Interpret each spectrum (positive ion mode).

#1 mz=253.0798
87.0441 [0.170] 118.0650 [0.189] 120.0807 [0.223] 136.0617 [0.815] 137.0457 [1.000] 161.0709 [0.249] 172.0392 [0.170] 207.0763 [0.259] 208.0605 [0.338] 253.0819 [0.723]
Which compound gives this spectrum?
Low-mass fragments fit 118.0650 C8H8N+, 87.0441 C4H7O2+. RT 27 s.

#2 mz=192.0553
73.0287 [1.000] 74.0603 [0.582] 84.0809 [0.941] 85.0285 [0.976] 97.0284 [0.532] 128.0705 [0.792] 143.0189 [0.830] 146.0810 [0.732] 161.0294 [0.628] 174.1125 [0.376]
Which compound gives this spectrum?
Low-mass fragments fit 146.0810 C6H12NO3+, 85.0285 C4H5O2+, 84.0809 C5H10N+, 74.0603 C3H8NO+, 73.0287 C3H5O2+. Often a marker: 84.0809 (lysine or pipecolate immonium); isomers are possible. RT 20 s.

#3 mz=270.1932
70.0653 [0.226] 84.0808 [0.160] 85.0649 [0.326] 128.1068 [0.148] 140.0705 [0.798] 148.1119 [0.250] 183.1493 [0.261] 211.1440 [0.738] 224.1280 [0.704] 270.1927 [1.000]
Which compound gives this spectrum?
Peaks explained: 211.1440 C11H19N2O2+, 183.1493 C10H19N2O+, 148.1119 C10H14N+, 140.0705 C7H10NO2+, 85.0649 C5H9O+, 70.0653 C4H8N+. C12H24N5O2+; most likely C12H23N5O2 as [M+H]+. No structure assigned. Estimated probability 0.88. RT 45 s.
Candidates for C12H23N5O2 [M+H]+, with the chance of each: 45% cyclo(L-Leu-Arg), CC(C)CC1NC(=O)C(CCCNC(=N)N)NC1=O; 4% CCC(C)C1NC(=O)C(CCCNC(=N)N)NC1=O (in silico); 51% other

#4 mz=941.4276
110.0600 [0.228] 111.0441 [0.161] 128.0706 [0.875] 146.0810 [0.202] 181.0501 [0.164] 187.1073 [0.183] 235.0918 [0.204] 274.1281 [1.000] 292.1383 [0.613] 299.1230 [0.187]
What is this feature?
Low-mass fragments fit 146.0810 C6H12NO3+. RT 33 s.

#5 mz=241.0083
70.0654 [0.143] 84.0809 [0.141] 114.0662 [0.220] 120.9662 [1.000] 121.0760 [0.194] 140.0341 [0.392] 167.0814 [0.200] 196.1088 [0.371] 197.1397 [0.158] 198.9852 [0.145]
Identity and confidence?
Not annotated. RT 17 s.

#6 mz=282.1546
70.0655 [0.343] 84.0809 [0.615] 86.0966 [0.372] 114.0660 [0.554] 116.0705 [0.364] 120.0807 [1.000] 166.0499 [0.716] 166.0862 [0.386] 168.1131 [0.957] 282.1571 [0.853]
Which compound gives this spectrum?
Low-mass fragments fit 116.0705 C5H10NO2+, 114.0660 C4H8N3O+, 86.0966 C5H12N+, 84.0809 C5H10N+, 70.0655 C4H8N+. Often a marker: 86.0966 (leucine or isoleucine immonium), 84.0809 (lysine or pipecolate immonium), 70.0655 (proline immonium); isomers are possible. RT 69 s.

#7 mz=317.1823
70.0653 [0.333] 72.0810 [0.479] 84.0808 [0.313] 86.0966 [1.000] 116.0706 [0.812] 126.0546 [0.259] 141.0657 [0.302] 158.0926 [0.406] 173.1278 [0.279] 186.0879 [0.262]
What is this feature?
C13H25N4O5+; most likely C13H24N4O5 as [M+H]+. No structure assigned. This scan alone may not settle the call. Estimated probability 0.91. RT 48 s.

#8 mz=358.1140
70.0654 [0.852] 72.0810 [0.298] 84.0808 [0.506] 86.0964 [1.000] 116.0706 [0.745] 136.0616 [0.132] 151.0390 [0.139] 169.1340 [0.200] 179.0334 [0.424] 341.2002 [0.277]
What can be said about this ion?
Low-mass fragments fit 116.0706 C5H10NO2+, 86.0964 C5H12N+, 84.0808 C5H10N+, 72.0810 C4H10N+, 70.0654 C4H8N+. Often a marker: 86.0964 (leucine or isoleucine immonium), 84.0808 (lysine or pipecolate immonium), 70.0654 (proline immonium); isomers are possible. RT 74 s.

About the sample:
Organism: Mus musculus
Acquired on: Q Exactive
Preparation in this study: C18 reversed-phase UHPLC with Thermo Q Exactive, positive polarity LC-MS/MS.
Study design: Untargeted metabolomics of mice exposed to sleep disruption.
Treatment: sleep disruption (group not specified)
Method: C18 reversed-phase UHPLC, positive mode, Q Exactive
Strain: C57BL/6N
Project: ONR MouseStudy
